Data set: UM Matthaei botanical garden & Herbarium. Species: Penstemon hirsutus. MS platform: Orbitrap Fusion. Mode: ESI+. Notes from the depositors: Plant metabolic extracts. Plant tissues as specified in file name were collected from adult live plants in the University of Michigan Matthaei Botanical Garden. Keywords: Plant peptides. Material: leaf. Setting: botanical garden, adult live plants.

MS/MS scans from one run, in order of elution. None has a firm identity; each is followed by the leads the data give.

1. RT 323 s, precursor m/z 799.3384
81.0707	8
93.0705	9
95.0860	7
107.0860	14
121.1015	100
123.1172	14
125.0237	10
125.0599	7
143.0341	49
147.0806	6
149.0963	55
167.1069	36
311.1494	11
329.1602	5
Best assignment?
Fragments with one fitting formula: 125.0599 C7H9O2+, 125.0237 C6H5O3+, 123.1172 C9H15+, 107.0860 C8H11+, 95.0860 C7H11+, 93.0705 C7H9+, 81.0707 C6H9+.

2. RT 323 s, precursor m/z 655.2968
93.0704	14	C7H9+
107.0860	17	C8H11+
109.1016	8	C8H13+
121.1015	100
123.1171	10	C9H15+
137.0962	9	C9H13O+
147.0804	10
149.0963	68
163.0753	7
165.0911	18
167.1068	19
309.1331	13	C16H21O6+
311.1491	9	C16H23O6+
655.2974	10	precursor
Best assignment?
C32H47O14+; most likely C32H46O14 as [M+H]+. No structure assigned.

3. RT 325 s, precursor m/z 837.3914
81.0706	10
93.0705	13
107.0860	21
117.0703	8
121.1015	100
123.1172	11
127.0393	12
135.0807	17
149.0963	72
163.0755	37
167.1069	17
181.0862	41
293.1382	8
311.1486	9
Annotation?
Fragments with one fitting formula: 127.0393 C6H7O3+, 123.1172 C9H15+, 117.0703 C9H9+, 107.0860 C8H11+, 93.0705 C7H9+, 81.0706 C6H9+.

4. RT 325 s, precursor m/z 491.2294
83.0498	22	C5H7O+
93.0705	32	C7H9+
107.0860	29	C8H11+
109.1016	55	C8H13+
119.0859	18	C9H11+
121.1015	100
135.0807	26
137.0963	53	C9H13O+
147.0806	21
149.0963	37
163.0755	55
165.0912	48
181.0862	44	C10H13O3+
363.1803	23	C20H27O6+ (C6H8O3 lost)
Annotation?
Best ion formula, uncertain: C26H35O9+.

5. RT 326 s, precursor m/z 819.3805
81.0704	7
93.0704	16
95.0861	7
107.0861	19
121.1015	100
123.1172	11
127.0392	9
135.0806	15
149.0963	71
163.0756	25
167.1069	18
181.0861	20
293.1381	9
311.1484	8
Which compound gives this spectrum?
Fragments with one fitting formula: 127.0392 C6H7O3+, 123.1172 C9H15+, 107.0861 C8H11+, 95.0861 C7H11+, 93.0704 C7H9+, 81.0704 C6H9+.

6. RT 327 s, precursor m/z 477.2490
79.0549	7	C6H7+
81.0705	13	C6H9+
93.0704	28	C7H9+
95.0861	9	C7H11+
107.0860	20	C8H11+
121.1015	100
123.1171	11	C9H15+
125.0600	9	C7H9O2+
131.0857	5	C10H11+
139.1119	6	C9H15O+
149.0963	59
167.1068	9
301.0709	7
477.2490	5	precursor
Annotation?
[M+H-2H2O]+ of C26H40O10; a weak lead is Cuniloside, CC(C)(O)C1CC=C(C(=O)OCC2OC(OC(=O)C3=CCC(C(C)(C)O)CC3)C(O)C(O)C2O)CC1 or something close to it.

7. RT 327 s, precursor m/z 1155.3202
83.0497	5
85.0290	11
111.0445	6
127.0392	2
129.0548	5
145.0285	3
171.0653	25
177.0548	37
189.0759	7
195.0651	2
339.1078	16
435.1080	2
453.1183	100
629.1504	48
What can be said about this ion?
Fragments with one fitting formula: 111.0445 C6H7O2+, 85.0290 C4H5O2+, 83.0497 C5H7O+.

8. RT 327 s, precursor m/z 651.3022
79.0549	4	C6H7+
93.0704	19	C7H9+
107.0860	21	C8H11+
121.0652	6	C8H9O+
121.1015	100
123.1171	8	C9H15+
131.0858	4	C10H11+
147.0806	4
149.0963	91
167.1068	15
293.1382	5	C16H21O5+
323.1497	5	C17H23O6+
549.2307	12
651.2999	8	precursor
What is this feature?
Best ion formula, uncertain: C33H47O13+.

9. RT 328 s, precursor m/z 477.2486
79.0549	5	C6H7+
81.0705	10	C6H9+
93.0704	23	C7H9+
95.0860	7	C7H11+
107.0860	24	C8H11+
121.0652	5	C8H9O+
121.1015	100
123.1171	11	C9H15+
125.0600	7	C7H9O2+
131.0858	5	C10H11+
139.1118	6	C9H15O+
149.0963	73
167.1068	13
477.2477	5	precursor
What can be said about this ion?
[M+H-2H2O]+ of C26H40O10; a weak lead is Cuniloside, CC(C)(O)C1CC=C(C(=O)OCC2OC(OC(=O)C3=CCC(C(C)(C)O)CC3)C(O)C(O)C2O)CC1 or something close to it.

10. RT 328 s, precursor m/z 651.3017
81.0706	3
93.0704	16	C7H9+
107.0859	22	C8H11+
121.0651	7	C8H9O+
121.1015	100
123.1172	7	C9H15+
131.0858	5	C10H11+
147.0803	4
149.0963	98
167.1068	15
293.1385	5	C16H21O5+
323.1489	5	C17H23O6+
549.2307	15	C28H37O11+ (C5H10O2 lost)
651.2992	8	precursor
Annotation?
Best ion formula, uncertain: C33H47O13+.

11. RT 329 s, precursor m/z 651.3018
93.0704	18	C7H9+
107.0861	23	C8H11+
121.0654	8	C8H9O+
121.1015	97
123.1172	7	C9H15+
135.0806	6
147.0809	5
149.0963	100
163.0755	11
167.1068	18
181.0859	9	C10H13O3+
533.2333	7
549.2310	14	C28H37O11+ (C5H10O2 lost)
651.2978	13	precursor
Identity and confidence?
Best ion formula, uncertain: C33H47O13+.

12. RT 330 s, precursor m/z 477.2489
81.0705	11	C6H9+
93.0704	22	C7H9+
95.0861	9	C7H11+
107.0859	23	C8H11+
121.1015	100
123.1171	10	C9H15+
125.0600	7	C7H9O2+
127.0392	5	C6H7O3+
139.1120	6	C9H15O+
147.0805	5
149.0963	70
167.1069	13
301.0710	18
477.2476	7	precursor
What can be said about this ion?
[M+H-2H2O]+ of C26H40O10; a weak lead is Cuniloside, CC(C)(O)C1CC=C(C(=O)OCC2OC(OC(=O)C3=CCC(C(C)(C)O)CC3)C(O)C(O)C2O)CC1 or something close to it.

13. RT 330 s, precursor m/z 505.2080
79.0549	9	C6H7+
93.0704	23	C7H9+
107.0860	28	C8H11+
117.0702	17	C9H9+
119.0859	7	C9H11+
121.1015	68
133.0650	8	C9H9O+
135.0806	43
141.0184	7	C6H5O4+
145.0649	11	C10H9O+
149.0963	22
163.0754	100
167.1070	7
181.0861	14	C10H13O3+
Which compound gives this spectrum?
Best ion formula, uncertain: C26H33O10+.

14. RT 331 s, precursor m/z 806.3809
93.0704	14	C7H9+
107.0860	19	C8H11+
117.0703	15	C9H9+
121.1015	52
135.0806	56
145.0651	8	C10H9O+
149.0963	37
163.0755	100
167.1068	11
181.0861	70	C10H13O3+
265.1432	19	C15H21O4+
311.1654	15	C20H23O3+
329.1750	92	C20H25O4+
505.2083	6
Identity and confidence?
Best ion formula, uncertain: C37H60NO18+.

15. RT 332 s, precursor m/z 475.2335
81.0705	7	C6H9+
93.0704	34	C7H9+
107.0860	38	C8H11+
109.0288	6	C6H5O2+
109.1016	36	C8H13+
119.0859	17	C9H11+
121.1015	100
125.0601	6	C7H9O2+
127.0391	8	C6H7O3+
137.0963	27	C9H13O+
147.0805	21
149.0963	69
165.0912	51
475.2335	10	precursor
What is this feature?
Best ion formula, uncertain: C26H35O8+.

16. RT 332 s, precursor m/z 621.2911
81.0705	6	C6H9+
93.0705	18	C7H9+
107.0860	21	C8H11+
121.0653	6	C8H9O+
121.1015	100
123.1171	8	C9H15+
127.0393	8	C6H7O3+
131.0859	6	C10H11+
147.0807	13
149.0963	85
167.1070	11
293.1389	9	C16H21O5+
297.1851	7	C20H25O2+
459.2404	7	C26H35O7+ (C6H10O5 lost)
Best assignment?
Best ion formula, uncertain: C32H45O12+.

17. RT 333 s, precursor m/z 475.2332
81.0705	7	C6H9+
93.0704	31	C7H9+
95.0860	7	C7H11+
107.0860	29	C8H11+
109.1016	20	C8H13+
119.0859	11	C9H11+
121.1015	100
123.1171	6	C9H15+
137.0963	14	C9H13O+
147.0806	12
149.0963	59
165.0913	29
167.1069	7
475.2334	13	precursor
What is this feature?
Best ion formula, uncertain: C26H35O8+.

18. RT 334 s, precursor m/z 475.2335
81.0705	8	C6H9+
93.0704	25	C7H9+
95.0861	7	C7H11+
107.0860	32	C8H11+
119.0858	7	C9H11+
121.1015	100
123.1171	8	C9H15+
131.0857	7	C10H11+
147.0805	10
149.0963	85
165.0911	10
167.1068	10
297.1852	6	C20H25O2+ (C6H10O6 lost)
475.2333	18	precursor
Best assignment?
Best ion formula, uncertain: C26H35O8+.

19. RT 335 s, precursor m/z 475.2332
81.0705	6	C6H9+
93.0705	25	C7H9+
107.0860	32	C8H11+
119.0859	6	C9H11+
121.1015	100
123.1172	10	C9H15+
131.0858	8	C10H11+
147.0806	10
149.0963	83
165.0910	7
167.1070	10
297.1848	7	C20H25O2+ (C6H10O6 lost)
315.1957	6	C20H27O3+ (C6H8O5 lost)
475.2331	18	precursor
What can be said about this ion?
Best ion formula, uncertain: C26H35O8+.

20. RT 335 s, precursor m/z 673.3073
93.0705	11	C7H9+
107.0860	17	C8H11+
109.1016	8	C8H13+
121.1015	100
123.0808	11	C8H11O+
123.1171	11	C9H15+
135.0806	11
147.0805	14
149.0964	61
163.0754	15
165.0914	18
167.1069	25
181.0863	9	C10H13O3+
309.1339	10	C16H21O6+
Annotation?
C32H49O15+; most likely C32H48O15 as [M+H]+. No structure assigned.

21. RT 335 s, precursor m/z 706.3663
107.0859	14	C8H11+
117.0703	11	C9H9+
119.0859	6	C9H11+
121.1014	11
123.0807	11	C8H11O+
135.0807	49
145.0650	8	C10H9O+
147.0806	9
153.0912	10	C9H13O2+
163.0755	61
165.0912	17
181.0861	100	C10H13O3+
345.1699	33	C20H25O5+
363.1805	9	C20H27O6+
Identity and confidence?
Best ion formula, uncertain: C33H56NO15+.

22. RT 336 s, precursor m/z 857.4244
93.0704	11	C7H9+
97.0289	5	C5H5O2+
107.0860	14	C8H11+
121.1015	100
123.1171	11	C9H15+
131.0857	6	C10H11+
139.1119	5	C9H15O+
147.0807	5
149.0963	82
167.1068	41
309.1342	6
311.1491	8
315.1961	6	C20H27O3+
691.2579	6
What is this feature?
Best ion formula, uncertain: C40H73O13S3+.

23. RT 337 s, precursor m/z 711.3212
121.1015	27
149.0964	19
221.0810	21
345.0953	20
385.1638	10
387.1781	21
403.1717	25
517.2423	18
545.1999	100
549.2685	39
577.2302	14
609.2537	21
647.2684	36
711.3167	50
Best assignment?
Precursor loses C6H10O5 to 549.2685.

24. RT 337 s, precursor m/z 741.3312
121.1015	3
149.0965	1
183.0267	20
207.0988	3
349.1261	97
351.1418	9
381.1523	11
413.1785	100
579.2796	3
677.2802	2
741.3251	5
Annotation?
Tentative formulas, best first: C34H54NaO16+ (100% of fragment height). The first would be C34H54O16 as [M+Na]+. Under C34H54NaO16+: peaks explained: 413.1785 C18H30NaO9+, 381.1523 C17H26NaO8+, 351.1418 C16H24NaO7+, 349.1261 C16H22NaO7+, 183.0267 C6H8NaO5+.

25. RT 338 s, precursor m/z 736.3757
81.0705	8	C6H9+
93.0704	4	C7H9+
95.0860	8	C7H11+
107.0859	4	C8H11+
121.1015	100
123.1171	16	C9H15+
125.0601	8	C7H9O2+
127.0393	6	C6H7O3+
139.1118	8	C9H15O+
149.0963	26
167.1069	35
311.1496	5	C16H23O6+
323.1487	4
329.1596	40	C16H25O7+
What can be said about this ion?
Best ion formula, uncertain: C34H58NO16+.

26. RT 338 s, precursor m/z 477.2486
81.0706	10	C6H9+
93.0704	20	C7H9+
95.0861	7	C7H11+
107.0860	21	C8H11+
121.1015	100
123.1172	11	C9H15+
125.0600	7	C7H9O2+
127.0392	5	C6H7O3+
139.1118	7	C9H15O+
147.0806	5
149.0963	72
167.1068	14
301.0704	6
477.2490	7	precursor
Best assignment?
[M+H-2H2O]+ of C26H40O10; a weak lead is Cuniloside, CC(C)(O)C1CC=C(C(=O)OCC2OC(OC(=O)C3=CCC(C(C)(C)O)CC3)C(O)C(O)C2O)CC1 or something close to it.

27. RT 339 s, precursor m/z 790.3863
107.0859	16	C8H11+
117.0703	12	C9H9+
121.1015	72
135.0806	51
145.0651	10	C10H9O+
149.0963	34
163.0755	100
165.0911	10
167.1070	12
181.0861	54	C10H13O3+
265.1432	11	C15H21O4+
329.1750	38	C20H25O4+
341.1235	10	C16H21O8+
345.1700	15	C20H25O5+
Identity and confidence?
Best ion formula, uncertain: C37H60NO17+.

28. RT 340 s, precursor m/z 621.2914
93.0705	18	C7H9+
107.0860	21	C8H11+
121.0653	6	C8H9O+
121.1015	100
123.1170	7	C9H15+
127.0394	7	C6H7O3+
131.0856	6	C10H11+
147.0806	10
149.0963	83
167.1069	11
269.1902	7	C19H25O+
293.1381	9	C16H21O5+
297.1854	7	C20H25O2+
459.2397	7	C26H35O7+ (C6H10O5 lost)
Which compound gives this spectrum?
Best ion formula, uncertain: C32H45O12+.

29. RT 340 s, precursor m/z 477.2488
81.0706	12	C6H9+
93.0704	21	C7H9+
95.0862	8	C7H11+
107.0860	22	C8H11+
121.1015	100
123.1172	10	C9H15+
125.0599	8	C7H9O2+
131.0858	5	C10H11+
139.1118	7	C9H15O+
147.0803	5
149.0963	68
167.1069	12
301.0709	15
477.2501	8	precursor
Which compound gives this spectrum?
[M+H-2H2O]+ of C26H40O10; a weak lead is Cuniloside, CC(C)(O)C1CC=C(C(=O)OCC2OC(OC(=O)C3=CCC(C(C)(C)O)CC3)C(O)C(O)C2O)CC1 or something close to it.
